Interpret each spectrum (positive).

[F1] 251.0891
(95.0493) 5.3 C6H7O+
(105.0699) 6.4 C8H9+
(107.0856) 6.4 C8H11+
(109.0649) 7.6 C7H9O+
(119.0857) 6.6 C9H11+
(121.1012) 5.3
(123.0804) 7.5
(131.0856) 7.1 C10H11+
(133.1012) 4.9 C10H13+
(135.0804) 6.7 C9H11O+
(145.1012) 11.3
(147.0805) 5.0 C10H11O+
(149.0962) 8.7 C10H13O+
(151.0755) 5.9 C9H11O2+
(159.0806) 6.0 C11H11O+
(159.1169) 6.9
(163.0753) 6.0 C10H11O2+
(163.1119) 8.3
(173.0961) 11.3
(177.0910) 6.7 C11H13O2+
(187.1118) 8.1
(191.0684) 26.7 C9H12NaO3+
(191.1063) 19.7
(205.0858) 5.5
(205.1223) 14.0
(215.1068) 6.1
(233.1159) 15.2
(251.0894) 100.0 precursor
What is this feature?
C11H16NaO5+; most likely C11H16O5 as [M+Na]+. No structure assigned. (p = 0.82). Observed at 305 s.

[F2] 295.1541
(109.0649) 15.0 C7H9O+
(119.0856) 15.0 C9H11+
(123.0805) 100.0
(125.0597) 52.5 C7H9O2+
(133.1012) 14.7 C10H13+
(147.0806) 15.8 C10H11O+
(147.1169) 14.8 C11H15+
(157.1012) 15.3 C12H13+
(161.0961) 16.0 C11H13O+
(171.1169) 24.2 C13H15+
(173.0962) 29.6 C12H13O+
(173.1325) 29.4 C13H17+
(175.0755) 16.1 C11H11O2+
(175.1118) 31.0 C12H15O+
(177.0908) 15.2 C11H13O2+
(189.0912) 21.3 C12H13O2+
(189.1274) 69.5 C13H17O+
(191.1067) 15.1 C12H15O2+
(203.1067) 14.8 C13H15O2+
(217.0874) 16.0
(217.1224) 42.4 C14H17O2+
(219.1010) 18.8 C13H15O3+
(231.1381) 27.8 C15H19O2+
(235.1320) 62.2
(237.1120) 26.9 C13H17O4+
(259.1333) 26.9 C16H19O3+
(277.1442) 47.1 C16H21O4+
(295.1539) 58.1 precursor
Annotation?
C16H23O5+; most likely C16H22O5 as [M+H]+. No structure assigned. (p = 0.85). Observed at 355 s.

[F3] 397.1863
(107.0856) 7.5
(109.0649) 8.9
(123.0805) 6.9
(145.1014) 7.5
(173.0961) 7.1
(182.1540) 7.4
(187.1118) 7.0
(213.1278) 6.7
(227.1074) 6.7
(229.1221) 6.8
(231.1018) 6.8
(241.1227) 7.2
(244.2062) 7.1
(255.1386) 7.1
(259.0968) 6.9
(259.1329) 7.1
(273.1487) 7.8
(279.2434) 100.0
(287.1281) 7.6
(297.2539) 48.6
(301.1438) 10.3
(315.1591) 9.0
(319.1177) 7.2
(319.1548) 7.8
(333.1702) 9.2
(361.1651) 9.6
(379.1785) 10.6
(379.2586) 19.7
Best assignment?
C20H29O8+; most likely C20H28O8 as [M+H]+. No structure assigned. Some main peaks are unassigned, so the spectrum may be mixed. Observed at 374 s.

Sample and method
Source given for the study: environmental samples
Acquired on: Q Exactive
This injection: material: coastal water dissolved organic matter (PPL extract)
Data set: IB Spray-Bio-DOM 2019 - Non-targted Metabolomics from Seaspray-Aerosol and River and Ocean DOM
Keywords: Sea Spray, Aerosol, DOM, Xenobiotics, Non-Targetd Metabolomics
